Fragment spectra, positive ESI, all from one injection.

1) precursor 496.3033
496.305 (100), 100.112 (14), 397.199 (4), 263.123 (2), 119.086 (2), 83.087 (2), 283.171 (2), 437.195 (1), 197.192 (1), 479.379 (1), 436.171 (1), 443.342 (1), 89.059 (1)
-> Low-mass fragments fit 119.086 C9H11+, 100.112 C6H14N+. tR 0.9 min.

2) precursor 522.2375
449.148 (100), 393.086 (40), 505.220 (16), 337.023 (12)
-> Candidate ion formulas, none certain: C23H40NO10S+ (81% of fragment height). tR 0.9 min.

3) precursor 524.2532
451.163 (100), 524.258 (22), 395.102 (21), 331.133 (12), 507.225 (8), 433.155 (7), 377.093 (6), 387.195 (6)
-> Not annotated. tR 0.9 min.

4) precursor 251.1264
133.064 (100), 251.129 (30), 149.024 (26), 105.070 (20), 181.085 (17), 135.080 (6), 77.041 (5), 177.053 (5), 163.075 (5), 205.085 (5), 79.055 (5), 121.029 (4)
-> C14H19O4+; most likely C14H18O4 as [M+H]+. No structure assigned. Likely class: Benzene and substituted derivatives. tR 0.9 min.
Peak formulas, by exact mass: 79.055 = C6H7+ | 105.070 = C8H9+ | 121.029 = C7H5O2+ | 133.064 = C9H9O+ | 135.080 = C9H11O+ | 149.024 = C8H5O3+ | 163.075 = C10H11O2+ (C4H8O2 lost) | 205.085 = C12H13O3+ (C2H6O lost) | 251.129 = precursor

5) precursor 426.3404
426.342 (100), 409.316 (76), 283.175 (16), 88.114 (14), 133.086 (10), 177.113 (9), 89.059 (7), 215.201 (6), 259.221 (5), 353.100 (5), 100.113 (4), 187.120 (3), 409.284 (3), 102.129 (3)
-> C21H48NO7+; most likely C21H44O7 as [M+NH4]+. No structure assigned. Likely class: Organooxygen compounds. tR 0.9 min.
Peak formulas, by exact mass: 89.059 = C4H9O2+ | 133.086 = C6H13O3+ | 177.113 = C8H17O4+ | 215.201 = C13H27O2+ | 283.175 = C12H27O7+ | 409.316 = C21H45O7+ (NH3 lost) | 426.342 = precursor
Possible structures for C21H44O7 [M+NH4]+ (probability): CCCCCCCCCOCCOCCOCCOCCOCCOCCO, p=0.45 | none of these, p=0.55

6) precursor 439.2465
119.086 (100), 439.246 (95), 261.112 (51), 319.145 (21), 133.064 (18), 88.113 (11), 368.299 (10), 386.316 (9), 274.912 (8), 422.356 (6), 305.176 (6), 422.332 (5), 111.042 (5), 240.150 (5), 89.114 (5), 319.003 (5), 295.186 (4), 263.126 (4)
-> Low-mass fragments fit 119.086 C9H11+, 88.113 C5H14N+. tR 0.9 min.

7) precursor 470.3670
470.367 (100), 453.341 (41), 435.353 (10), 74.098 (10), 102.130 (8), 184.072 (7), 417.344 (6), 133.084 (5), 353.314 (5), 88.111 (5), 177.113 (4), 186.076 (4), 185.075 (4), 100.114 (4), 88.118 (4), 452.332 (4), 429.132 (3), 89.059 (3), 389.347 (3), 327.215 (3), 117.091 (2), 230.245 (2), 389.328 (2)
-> Best ion formula, uncertain: C23H52NO8+. A better scan would help confirm this. tR 1.0 min.
Peak formulas, by exact mass: 89.059 = C4H9O2+ | 117.091 = C6H13O2+ | 186.076 = C8H12NO4+ | 389.328 = C22H45O5+ (CH7NO3 lost) | 453.341 = C23H49O8+ (NH3 lost) | 470.367 = precursor
Possible structures for C23H48O8 [M+NH4]+ (probability): CCCCCCCCCOCCOCCOCCOCCOCCOCCOCCO, p=0.24 | none of these, p=0.76

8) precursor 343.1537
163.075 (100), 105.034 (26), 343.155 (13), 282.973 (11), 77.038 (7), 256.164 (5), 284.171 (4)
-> Tentatively Di(propylene glycol) dibenzoate, CC(COCC(C)OC(=O)c1ccccc1)OC(=O)c1ccccc1 (C20H22O5, [M+H]+). A better scan would help confirm this. tR 1.0 min.
Peak formulas, by exact mass: 77.038 = C6H5+ | 105.034 = C7H5O+ | 163.075 = C10H11O2+ | 343.155 = precursor
Possible structures for C20H22O5 [M+H]+ (probability): Di(propylene glycol) dibenzoate, CC(COCC(C)OC(=O)c1ccccc1)OC(=O)c1ccccc1, p=0.56 | 3-(3-benzoyloxypropoxy)propyl benzoate, O=C(OCCCOCCCOC(=O)c1ccccc1)c1ccccc1, p=0.04 | 2-(2-benzoyloxypropoxy)propyl benzoate, CC(COC(=O)c1ccccc1)OCC(C)OC(=O)c1ccccc1, p=0.03 | none of these, p=0.37

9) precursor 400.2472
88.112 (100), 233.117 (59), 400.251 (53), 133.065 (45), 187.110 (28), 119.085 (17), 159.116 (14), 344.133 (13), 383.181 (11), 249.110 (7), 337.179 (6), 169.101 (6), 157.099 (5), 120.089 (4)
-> Low-mass fragments fit 169.101 C13H13+, 119.085 C9H11+, 88.112 C5H14N+. tR 1.0 min.

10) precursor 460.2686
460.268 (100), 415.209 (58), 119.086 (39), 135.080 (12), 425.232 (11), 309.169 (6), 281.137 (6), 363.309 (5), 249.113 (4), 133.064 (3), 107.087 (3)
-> Best ion formula, uncertain: C26H38NO6+. tR 1.0 min.
Peak formulas, by exact mass: 119.086 = C9H11+ | 135.080 = C9H11O+ | 249.113 = C14H17O4+ | 281.137 = C15H21O5+ | 309.169 = C17H25O5+ | 425.232 = C26H33O5+ (H2O + NH3 lost) | 460.268 = precursor

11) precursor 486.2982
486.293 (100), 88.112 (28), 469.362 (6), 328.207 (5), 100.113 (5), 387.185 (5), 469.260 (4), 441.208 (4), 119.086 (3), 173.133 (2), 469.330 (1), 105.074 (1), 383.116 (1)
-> Candidate ion formulas, none certain: C32H40NO3+ (56% of fragment height). Low-mass fragments fit 173.133 C13H17+, 119.086 C9H11+, 100.113 C6H14N+, 88.112 C5H14N+. tR 1.0 min.

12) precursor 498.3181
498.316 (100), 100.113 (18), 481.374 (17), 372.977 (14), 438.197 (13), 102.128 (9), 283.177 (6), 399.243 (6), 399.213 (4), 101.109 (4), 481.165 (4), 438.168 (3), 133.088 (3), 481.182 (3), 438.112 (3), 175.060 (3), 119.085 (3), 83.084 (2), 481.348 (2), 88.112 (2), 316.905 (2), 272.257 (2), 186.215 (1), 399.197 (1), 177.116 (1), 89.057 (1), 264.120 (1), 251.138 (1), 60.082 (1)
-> Low-mass fragments fit 102.128 C6H16N+, 100.113 C6H14N+, 88.112 C5H14N+. tR 1.0 min.

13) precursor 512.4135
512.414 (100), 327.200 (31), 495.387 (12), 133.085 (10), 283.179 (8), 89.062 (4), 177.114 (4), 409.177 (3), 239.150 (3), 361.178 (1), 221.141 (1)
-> Best ion formula, uncertain: C26H58NO8+. A better scan would help confirm this. tR 1.0 min.

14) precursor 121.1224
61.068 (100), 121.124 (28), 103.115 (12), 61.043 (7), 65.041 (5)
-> Best ion formula, uncertain: C6H17O2+. Much of the strong signal is not assigned to this ion. tR 1.0 min.

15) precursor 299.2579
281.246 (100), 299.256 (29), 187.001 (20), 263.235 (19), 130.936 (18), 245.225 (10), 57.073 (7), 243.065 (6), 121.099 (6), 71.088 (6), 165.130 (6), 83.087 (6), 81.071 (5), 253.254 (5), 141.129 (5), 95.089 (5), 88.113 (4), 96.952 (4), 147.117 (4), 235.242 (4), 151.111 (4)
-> Composition C18H35O3+; not identified further. A better scan would help confirm this. tR 1.0 min.

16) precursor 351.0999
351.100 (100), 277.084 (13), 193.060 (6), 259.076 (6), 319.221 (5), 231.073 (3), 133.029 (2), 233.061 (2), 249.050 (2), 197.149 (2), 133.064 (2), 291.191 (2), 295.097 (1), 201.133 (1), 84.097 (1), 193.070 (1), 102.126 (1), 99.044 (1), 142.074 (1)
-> Best ion formula, uncertain: C19H20KO4+. Another ion of the same compound would help confirm this. tR 1.0 min.

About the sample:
Organism: Rattus norvegicus
Run details: strain: low responder to training (LRT); material: plasma; sex: Female; time: 106 week of age; treatment: untrained control; method: RP LC-QTOF
Study: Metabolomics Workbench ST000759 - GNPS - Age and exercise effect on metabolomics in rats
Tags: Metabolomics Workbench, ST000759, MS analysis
